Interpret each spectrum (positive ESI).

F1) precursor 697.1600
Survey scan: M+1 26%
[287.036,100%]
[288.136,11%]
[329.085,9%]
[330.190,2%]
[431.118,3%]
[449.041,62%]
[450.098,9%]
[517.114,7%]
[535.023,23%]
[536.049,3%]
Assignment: Formula candidates: C24H34N4O18P+, score 0.24. tR 2288 s. CE 35.

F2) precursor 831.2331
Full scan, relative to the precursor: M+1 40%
[286.029,8%]
[301.054,100%] = C12H13O9+
Assignment: Best ion formula, uncertain: C39H43O20+. This scan alone may not settle the call. tR 2287 s. CE 35.
Structure candidates for C39H43O20 [M]+, most likely first: 0.17 Alatanin 2, COc1cc(-c2[o+]c3cc(O)cc(O)c3cc2OC2OC(COC3OC(CO)C(O)C(O)C3O)C(OC(=O)C=Cc3cc(OC)c(O)c(OC)c3)C(O)C2O)ccc1O; 0.83 not listed

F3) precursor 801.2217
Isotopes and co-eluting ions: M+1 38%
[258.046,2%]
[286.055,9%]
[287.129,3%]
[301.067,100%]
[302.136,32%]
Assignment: The ion is C38H41O19+. This scan alone may not settle the call. tR 2336 s. CE 35.

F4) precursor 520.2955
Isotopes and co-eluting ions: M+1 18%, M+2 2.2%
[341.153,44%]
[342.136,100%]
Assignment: Unassigned. tR 2257 s. CE 35.

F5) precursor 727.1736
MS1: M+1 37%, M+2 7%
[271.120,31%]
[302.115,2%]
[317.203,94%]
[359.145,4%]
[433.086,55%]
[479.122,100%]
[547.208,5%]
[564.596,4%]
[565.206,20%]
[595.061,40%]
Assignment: Formula candidates: C41H31N2O9S+, score 0.27. tR 2304 s. CE 35.

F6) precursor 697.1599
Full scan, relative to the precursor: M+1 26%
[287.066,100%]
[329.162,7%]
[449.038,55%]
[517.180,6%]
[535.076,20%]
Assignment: Formula candidates: C24H34N4O18P+, score 0.28. tR 2293 s. CE 35.

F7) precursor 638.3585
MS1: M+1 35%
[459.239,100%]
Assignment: Formula candidates: C39H48N3O5+, score 0.18. tR 2240 s. CE 35.

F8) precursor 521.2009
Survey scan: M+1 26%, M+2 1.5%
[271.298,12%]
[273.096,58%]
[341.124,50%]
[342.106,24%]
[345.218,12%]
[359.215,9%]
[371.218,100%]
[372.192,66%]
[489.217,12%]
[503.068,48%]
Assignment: Formula candidates: C20H34N4O10P+, score 0.35. tR 2325 s. CE 35.

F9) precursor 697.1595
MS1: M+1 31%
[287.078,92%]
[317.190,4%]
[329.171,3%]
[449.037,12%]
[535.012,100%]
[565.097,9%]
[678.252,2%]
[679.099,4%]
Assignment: Formula candidates: C24H34N4O18P+, score 0.14. tR 2364 s. CE 35.

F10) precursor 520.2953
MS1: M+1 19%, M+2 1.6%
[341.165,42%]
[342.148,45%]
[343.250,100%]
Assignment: Formula candidates: C34H38N3O2+, score 0.57. Top candidate: [M+H]+ of C34H37N3O2. If C34H38N3O2+: assigned ions: 342.148 C23H20NO2+, 341.165 C23H21N2O+. tR 2265 s. CE 35.

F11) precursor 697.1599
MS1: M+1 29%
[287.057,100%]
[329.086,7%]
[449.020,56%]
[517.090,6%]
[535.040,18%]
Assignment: Formula candidates: C24H34N4O18P+, score 0.31. tR 2290 s. CE 35.

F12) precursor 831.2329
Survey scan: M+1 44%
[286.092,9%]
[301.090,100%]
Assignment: Best ion formula, uncertain: C39H43O20+. This scan alone may not settle the call. tR 2285 s. CE 35.

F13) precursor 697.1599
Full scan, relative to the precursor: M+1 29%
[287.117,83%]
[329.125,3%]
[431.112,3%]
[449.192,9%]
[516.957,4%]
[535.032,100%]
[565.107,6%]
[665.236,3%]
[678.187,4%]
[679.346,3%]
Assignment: Formula candidates: C24H34N4O18P+, score 0.26. tR 2360 s. CE 35.

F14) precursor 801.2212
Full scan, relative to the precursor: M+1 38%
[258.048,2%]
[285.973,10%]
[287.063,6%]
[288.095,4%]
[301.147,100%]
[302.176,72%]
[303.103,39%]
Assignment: The ion is C38H41O19+. This scan alone may not settle the call. tR 2338 s. CE 35.

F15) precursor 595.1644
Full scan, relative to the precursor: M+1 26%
[457.136,5%] = C20H25O12+ (C7H6O3 lost)
[458.343,7%]
[459.193,21%]
[477.256,8%]
[513.246,8%]
[530.656,5%]
[531.261,9%]
[543.138,7%]
[561.146,25%]
[579.136,100%] = C26H27O15+ (CH4 lost)
Assignment: Best ion formula, uncertain: C27H31O15+. This scan alone may not settle the call. tR 2242 s. CE 35.

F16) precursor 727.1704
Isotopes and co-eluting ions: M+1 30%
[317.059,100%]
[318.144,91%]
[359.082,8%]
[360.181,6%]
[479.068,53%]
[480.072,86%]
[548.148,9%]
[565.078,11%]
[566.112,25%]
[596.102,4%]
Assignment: Formula candidates: C25H36N4O19P+, score 0.20. tR 2309 s. CE 35.

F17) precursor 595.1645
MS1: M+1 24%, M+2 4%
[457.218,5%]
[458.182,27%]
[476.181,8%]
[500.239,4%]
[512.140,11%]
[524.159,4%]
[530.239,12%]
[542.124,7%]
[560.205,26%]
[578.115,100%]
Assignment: Best ion formula, uncertain: C27H31O15+. This scan alone may not settle the call. Some main peaks are unassigned, so the spectrum may be mixed. tR 2238 s. CE 35.

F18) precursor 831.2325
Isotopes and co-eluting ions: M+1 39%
[258.103,2%]
[286.085,9%]
[287.148,5%]
[301.149,100%] = C11H25O9+
[302.099,52%] = C13H18O8+•
Assignment: Best ion formula, uncertain: C39H43O20+. This scan alone may not settle the call. tR 2289 s. CE 35.
Structure candidates for C39H43O20 [M]+, most likely first: 0.17 Alatanin 2, COc1cc(-c2[o+]c3cc(O)cc(O)c3cc2OC2OC(COC3OC(CO)C(O)C(O)C3O)C(OC(=O)C=Cc3cc(OC)c(O)c(OC)c3)C(O)C2O)ccc1O; 0.83 not listed

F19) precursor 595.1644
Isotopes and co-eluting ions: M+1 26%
[457.203,5%]
[458.253,6%]
[459.163,24%] = C24H27O9+ (C3H4O6 lost)
[477.206,9%]
[513.174,8%]
[525.144,5%]
[531.202,13%]
[543.134,7%] = C23H27O15+ (C4H4 lost)
[561.239,22%]
[579.137,100%] = C26H27O15+ (CH4 lost)
Assignment: Best ion formula, uncertain: C27H31O15+. This scan alone may not settle the call. tR 2240 s. CE 35.

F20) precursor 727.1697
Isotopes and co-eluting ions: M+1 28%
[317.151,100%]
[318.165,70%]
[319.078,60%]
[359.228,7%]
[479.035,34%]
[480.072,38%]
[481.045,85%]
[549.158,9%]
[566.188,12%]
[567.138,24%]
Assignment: Formula candidates: C25H36N4O19P+, score 0.14. tR 2316 s. CE 35.

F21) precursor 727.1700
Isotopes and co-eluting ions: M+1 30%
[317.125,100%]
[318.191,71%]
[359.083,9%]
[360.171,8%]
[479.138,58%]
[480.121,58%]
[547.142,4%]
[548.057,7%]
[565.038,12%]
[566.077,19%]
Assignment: Formula candidates: C25H36N4O19P+, score 0.16. tR 2312 s. CE 35.

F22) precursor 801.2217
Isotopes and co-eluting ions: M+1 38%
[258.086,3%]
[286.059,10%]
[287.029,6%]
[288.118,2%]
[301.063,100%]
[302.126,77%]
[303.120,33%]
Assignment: The ion is C38H41O19+. This scan alone may not settle the call. tR 2337 s. CE 35.

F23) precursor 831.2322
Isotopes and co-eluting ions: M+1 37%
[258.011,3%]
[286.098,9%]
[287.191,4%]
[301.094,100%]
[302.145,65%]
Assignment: Best ion formula, uncertain: C39H43O20+. This scan alone may not settle the call. tR 2290 s. CE 35.

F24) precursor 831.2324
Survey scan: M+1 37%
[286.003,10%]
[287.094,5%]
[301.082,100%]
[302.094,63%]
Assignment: Best ion formula, uncertain: C39H43O20+. This scan alone may not settle the call. Some main peaks are unassigned, so the spectrum may be mixed. tR 2292 s. CE 35.

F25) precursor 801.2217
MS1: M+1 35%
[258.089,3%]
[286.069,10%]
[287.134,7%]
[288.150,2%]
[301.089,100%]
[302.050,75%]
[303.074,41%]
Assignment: The ion is C38H41O19+. This scan alone may not settle the call. tR 2340 s. CE 35.

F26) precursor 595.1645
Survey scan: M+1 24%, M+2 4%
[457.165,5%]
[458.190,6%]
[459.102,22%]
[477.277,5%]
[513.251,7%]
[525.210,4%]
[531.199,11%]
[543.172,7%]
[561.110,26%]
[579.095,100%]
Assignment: Best ion formula, uncertain: C27H31O15+. This scan alone may not settle the call. Some main peaks are unassigned, so the spectrum may be mixed. tR 2238 s. CE 35.

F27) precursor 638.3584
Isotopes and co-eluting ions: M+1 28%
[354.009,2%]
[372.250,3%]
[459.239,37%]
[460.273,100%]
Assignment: Formula candidates: C39H48N3O5+, score 0.16. tR 2245 s. CE 35.

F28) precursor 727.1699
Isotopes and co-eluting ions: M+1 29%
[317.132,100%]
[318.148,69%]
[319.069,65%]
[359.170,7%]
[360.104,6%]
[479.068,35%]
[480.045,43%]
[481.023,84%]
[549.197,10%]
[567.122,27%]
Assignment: Formula candidates: C25H36N4O19P+, score 0.20. tR 2314 s. CE 35.

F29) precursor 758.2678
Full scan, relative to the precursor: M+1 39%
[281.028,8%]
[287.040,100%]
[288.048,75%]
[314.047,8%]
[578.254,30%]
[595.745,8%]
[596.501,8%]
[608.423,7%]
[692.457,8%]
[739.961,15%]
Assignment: Formula candidates: C37H44NO16+, score 0.08. tR 2286 s. CE 35.

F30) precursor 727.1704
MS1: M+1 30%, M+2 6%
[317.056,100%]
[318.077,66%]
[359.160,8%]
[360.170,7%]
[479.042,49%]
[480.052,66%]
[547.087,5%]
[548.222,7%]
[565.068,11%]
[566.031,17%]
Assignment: Formula candidates: C25H36N4O19P+, score 0.15. tR 2311 s. CE 35.

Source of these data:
Listed for the study as a whole: Petroselinum crispum, blank sample
MS platform: LTQ-FT (Thermo Fisher Scientific)
Sample metadata: tissue: shoot; organism: Petroselinum crispum; cultivar: Paramount
Data set: LC-MS analysis of parsley
